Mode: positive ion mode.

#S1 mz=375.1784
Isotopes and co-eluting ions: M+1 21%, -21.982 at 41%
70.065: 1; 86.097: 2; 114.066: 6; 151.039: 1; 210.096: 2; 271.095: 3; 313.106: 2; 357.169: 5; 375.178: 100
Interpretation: Neutral losses: H2O to 357.169. By mass alone: 114.066 C4H8N3O+, 86.097 C5H12N+, 70.065 C4H8N+. Often a marker: 86.097 (leucine or isoleucine immonium), 70.065 (proline immonium); isomers are possible. RT 10.2 min. Collision energy 30.

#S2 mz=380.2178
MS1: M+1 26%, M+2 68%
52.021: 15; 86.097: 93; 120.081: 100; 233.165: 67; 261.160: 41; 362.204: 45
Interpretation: Tentatively Leu-Phe-Thr, CC(C)CC(N)C(=O)NC(Cc1ccccc1)C(=O)NC(C(=O)O)C(C)O or a related isomer (C19H29N3O5, [M+H]+). Class: Polypeptides. RT 10.2 min. Collision energy 30.
Ranked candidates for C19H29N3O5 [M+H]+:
  Ile-Phe-Thr, CCC(C)C(N)C(=O)NC(Cc1ccccc1)C(=O)NC(C(=O)O)C(C)O (0.22)
  Leu-Phe-Thr, CC(C)CC(N)C(=O)NC(Cc1ccccc1)C(=O)NC(C(=O)O)C(C)O (0.19)
  none of these (0.59)
Annotated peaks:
  m/z 261.160 C15H21N2O2+
  m/z 233.165 C14H21N2O+
  m/z 120.081 C8H10N+
  m/z 86.097 C5H12N+

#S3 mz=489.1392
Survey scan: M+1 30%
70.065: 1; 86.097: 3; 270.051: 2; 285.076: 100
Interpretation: Ion formula probably C24H25O11+. RT 10.2 min. Collision energy 30.
Ranked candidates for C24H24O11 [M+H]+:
  Acetylglycitin, COc1cc2c(=O)c(-c3ccc(O)cc3)coc2cc1OC1OC(COC(C)=O)C(O)C(O)C1O (0.08)
  COc1ccc(-c2cc(=O)c3c(O)cc(OC4OC(COC(C)=O)C(O)C(O)C4O)cc3o2)cc1 (0.04)
  COc1ccc(-c2cc(=O)c3c(O)cc(OC4OC(CO)C(O)C(O)C4OC(C)=O)cc3o2)cc1 (0.04)
  none of these (0.84)
Annotated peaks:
  m/z 285.076 C16H13O5+

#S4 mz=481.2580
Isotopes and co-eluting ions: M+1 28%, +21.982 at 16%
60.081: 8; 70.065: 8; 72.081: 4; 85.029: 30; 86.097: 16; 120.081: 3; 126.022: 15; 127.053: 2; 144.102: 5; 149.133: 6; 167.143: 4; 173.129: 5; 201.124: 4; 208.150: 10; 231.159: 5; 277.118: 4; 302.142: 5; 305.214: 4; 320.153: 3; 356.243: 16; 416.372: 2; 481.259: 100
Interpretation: By mass alone: 173.129 C8H17N2O2+, 167.143 C11H19O+, 149.133 C11H17+, 144.102 C7H14NO2+, 120.081 C8H10N+, 86.097 C5H12N+, 85.029 C4H5O2+, 72.081 C4H10N+, 70.065 C4H8N+, 60.081 C3H10N+. Often a marker: 86.097 (leucine or isoleucine immonium), 85.029 (the acylcarnitine marker), 70.065 (proline immonium); isomers are possible. RT 10.2 min. Collision energy 30.

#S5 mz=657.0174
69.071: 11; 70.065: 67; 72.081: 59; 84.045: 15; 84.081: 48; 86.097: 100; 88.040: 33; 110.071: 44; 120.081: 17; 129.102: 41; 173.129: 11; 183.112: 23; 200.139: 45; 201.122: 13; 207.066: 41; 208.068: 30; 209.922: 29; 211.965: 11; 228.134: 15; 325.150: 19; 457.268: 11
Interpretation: By mass alone: 173.129 C8H17N2O2+, 129.102 C6H13N2O+, 120.081 C8H10N+, 110.071 C5H8N3+, 88.040 C3H6NO2+, 86.097 C5H12N+, 84.081 C5H10N+, 84.045 C4H6NO+, 72.081 C4H10N+, 70.065 C4H8N+. Often a marker: 120.081 (phenylalanine immonium), 110.071 (histidine immonium), 86.097 (leucine or isoleucine immonium); isomers are possible. The spectrum may be mixed. RT 10.2 min. Collision energy 30.

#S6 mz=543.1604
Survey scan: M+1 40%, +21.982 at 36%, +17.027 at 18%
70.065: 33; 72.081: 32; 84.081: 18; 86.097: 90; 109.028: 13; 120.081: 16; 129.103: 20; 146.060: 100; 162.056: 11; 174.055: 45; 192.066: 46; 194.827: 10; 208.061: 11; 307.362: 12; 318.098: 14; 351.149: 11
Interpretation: By mass alone: 129.103 C6H13N2O+, 120.081 C8H10N+, 109.028 C6H5O2+, 86.097 C5H12N+, 84.081 C5H10N+, 72.081 C4H10N+, 70.065 C4H8N+. Often a marker: 120.081 (phenylalanine immonium), 86.097 (leucine or isoleucine immonium), 84.081 (lysine or pipecolate immonium); isomers are possible. Candidate ion formulas, none certain: C26H27N2O11+, score 0.27. RT 10.2 min. Collision energy 30.

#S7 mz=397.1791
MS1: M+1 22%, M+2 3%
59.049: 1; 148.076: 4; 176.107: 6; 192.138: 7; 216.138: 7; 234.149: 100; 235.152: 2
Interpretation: Ion C19H29N2O5S+, likely [M+H]+ of C19H28N2O5S; structure open. Class: Carboxylic acids and derivatives. RT 10.2 min. Collision energy 30.
Annotated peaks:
  m/z 234.149 C14H20NO2+
  m/z 216.138 C14H18NO+
  m/z 192.138 C12H18NO+
  m/z 176.107 C11H14NO+

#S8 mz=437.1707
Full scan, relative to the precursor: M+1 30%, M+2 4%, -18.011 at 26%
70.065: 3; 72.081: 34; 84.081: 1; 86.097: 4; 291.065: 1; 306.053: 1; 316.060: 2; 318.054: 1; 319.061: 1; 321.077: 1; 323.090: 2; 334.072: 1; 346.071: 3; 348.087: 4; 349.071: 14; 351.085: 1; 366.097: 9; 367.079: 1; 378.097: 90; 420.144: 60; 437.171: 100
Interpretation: Ion C24H25N2O6+, likely [M+H]+ of C24H24N2O6; structure open. RT 10.2 min. Collision energy 30.
Annotated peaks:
  m/z 437.171 C24H25N2O6+ (precursor)
  m/z 420.144 C24H22NO6+ (NH3 lost)
  m/z 378.097 C21H16NO6+ (C3H9N lost)
  m/z 366.097 C20H16NO6+ (C4H9N lost)
  m/z 349.071 C20H13O6+ (C4H12N2 lost)
  m/z 348.087 C20H14NO5+ (C4H11NO lost)
  m/z 86.097 C5H12N+
  m/z 72.081 C4H10N+

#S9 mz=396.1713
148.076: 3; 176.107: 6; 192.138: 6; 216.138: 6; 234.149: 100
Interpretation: Candidate ion formulas, none certain: C25H22N3O2+, score 0.30. RT 10.2 min. Collision energy 30.

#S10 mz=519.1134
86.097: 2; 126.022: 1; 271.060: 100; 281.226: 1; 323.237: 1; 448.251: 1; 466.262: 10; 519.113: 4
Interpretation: Tentatively O=C(O)CC(=O)OCC1OC(Oc2cc(O)c3c(=O)cc(-c4ccc(O)cc4)oc3c2)C(O)C(O)C1O or a related isomer (C24H22O13, [M+H]+). The spectrum may be mixed. RT 10.2 min. Collision energy 30.
Ranked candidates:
  Pelargonidin 3-O-(6-O-malonyl-glucoside), O=C(O)CC(=O)OCC1OC(Oc2cc3c(O)cc(O)cc3[o+]c2-c2ccc(O)cc2)C(O)C(O)C1O as [M]+ (0.24)
  O=C(O)CC(=O)OCC1OC(Oc2cc(O)c3c(=O)cc(-c4ccc(O)cc4)oc3c2)C(O)C(O)C1O as [M+H]+ (0.04)
  none of these (0.72)
Annotated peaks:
  m/z 519.113 C24H23O13+ (precursor)
  m/z 271.060 C15H11O5+

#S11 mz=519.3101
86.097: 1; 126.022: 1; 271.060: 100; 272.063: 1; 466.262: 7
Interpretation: The ion is C25H47N2O7S+. A better scan would help confirm this. The spectrum may be mixed. RT 10.2 min. Collision energy 30.

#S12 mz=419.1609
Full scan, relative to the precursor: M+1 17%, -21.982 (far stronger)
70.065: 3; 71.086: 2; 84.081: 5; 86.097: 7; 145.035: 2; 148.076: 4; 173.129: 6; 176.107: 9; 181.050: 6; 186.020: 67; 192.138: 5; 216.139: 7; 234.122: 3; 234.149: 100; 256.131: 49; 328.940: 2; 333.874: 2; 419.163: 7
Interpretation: Ion formula probably C19H28N2NaO5S+. RT 10.2 min. Collision energy 30.
Annotated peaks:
  m/z 419.163 C19H28N2NaO5S+ (precursor)
  m/z 256.131 C14H19NNaO2+
  m/z 234.149 C14H20NO2+
  m/z 216.139 C14H18NO+
  m/z 192.138 C12H18NO+
  m/z 181.050 C9H9O4+
  m/z 176.107 C11H14NO+
  m/z 173.129 C8H17N2O2+
  m/z 148.076 C9H10NO+
  m/z 86.097 C5H12N+
  m/z 84.081 C5H10N+

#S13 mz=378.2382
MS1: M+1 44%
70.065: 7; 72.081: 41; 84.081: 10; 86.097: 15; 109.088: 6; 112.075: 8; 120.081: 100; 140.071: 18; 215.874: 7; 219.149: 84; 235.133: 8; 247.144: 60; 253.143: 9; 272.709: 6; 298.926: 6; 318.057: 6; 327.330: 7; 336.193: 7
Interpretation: Tentatively Phe-Leu-Val, CC(C)CC(NC(=O)C(N)Cc1ccccc1)C(=O)NC(C(=O)O)C(C)C or a related isomer (C20H31N3O4, [M+H]+). Class: Polypeptides. RT 10.3 min. Collision energy 30.
Annotated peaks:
  m/z 336.193 C17H26N3O4+ (C3H6 lost)
  m/z 253.143 C14H21O4+
  m/z 247.144 C14H19N2O2+
  m/z 235.133 C14H19O3+
  m/z 219.149 C13H19N2O+
  m/z 140.071 C7H10NO2+
  m/z 120.081 C8H10N+
  m/z 112.075 C6H10NO+
  m/z 86.097 C5H12N+
  m/z 84.081 C5H10N+
  m/z 72.081 C4H10N+
  m/z 70.065 C4H8N+

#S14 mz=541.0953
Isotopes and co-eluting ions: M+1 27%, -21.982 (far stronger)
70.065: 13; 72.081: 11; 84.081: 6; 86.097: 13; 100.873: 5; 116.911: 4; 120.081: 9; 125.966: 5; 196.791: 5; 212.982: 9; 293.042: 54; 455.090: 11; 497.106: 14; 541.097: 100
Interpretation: Neutral losses: CO2 to 497.106. Candidate ion formulas, none certain: C16H28N2NaO13P2+, score 0.50. Top candidate: [M+Na]+ of C16H28N2O13P2. Assuming C16H28N2NaO13P2+: fragments: 497.106 C15H28N2NaO11P2+, 120.081 C8H10N+, 86.097 C5H12N+, 84.081 C5H10N+, 72.081 C4H10N+, 70.065 C4H8N+. RT 10.3 min. Collision energy 30.

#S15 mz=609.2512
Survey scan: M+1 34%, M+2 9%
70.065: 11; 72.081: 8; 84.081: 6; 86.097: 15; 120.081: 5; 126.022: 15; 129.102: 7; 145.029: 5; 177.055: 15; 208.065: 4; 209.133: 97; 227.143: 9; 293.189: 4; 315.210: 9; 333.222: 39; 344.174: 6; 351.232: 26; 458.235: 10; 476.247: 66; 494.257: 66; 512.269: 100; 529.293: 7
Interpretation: Ion formula probably C26H45N2O10S2+. Class: Steroids and steroid derivatives. RT 10.3 min. Collision energy 30.
Ranked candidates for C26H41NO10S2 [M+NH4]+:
  CC(CCC(=O)NCCS(=O)(=O)O)C1CCC2C3C(=O)CC4CC(=O)CCC4(C)C3CC(OS(=O)(=O)O)C12C (in silico) (0.11)
  CC(CCC(=O)NCCS(=O)(=O)O)C1CCC2C3C(OS(=O)(=O)O)CC4=CC(=O)CCC4(C)C3CC(O)C12C (in silico) (0.04)
  none of these (0.85)
Annotated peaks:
  m/z 529.293 C26H45N2O7S+ (SO3 lost)
  m/z 512.269 C26H42NO7S+ (H3NO3S lost)
  m/z 344.174 C13H30NO7S+
  m/z 293.189 C13H29N2O3S+
  m/z 227.143 C16H19O+
  m/z 177.055 C10H9O3+
  m/z 145.029 C9H5O2+
  m/z 129.102 C6H13N2O+
  m/z 126.022 C2H8NO3S+
  m/z 120.081 C8H10N+
  m/z 86.097 C5H12N+
  m/z 84.081 C5H10N+
  m/z 72.081 C4H10N+
  m/z 70.065 C4H8N+

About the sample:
Acquired on: Thermo Q Exactive Orbitrap
Run type: pooled QC
Run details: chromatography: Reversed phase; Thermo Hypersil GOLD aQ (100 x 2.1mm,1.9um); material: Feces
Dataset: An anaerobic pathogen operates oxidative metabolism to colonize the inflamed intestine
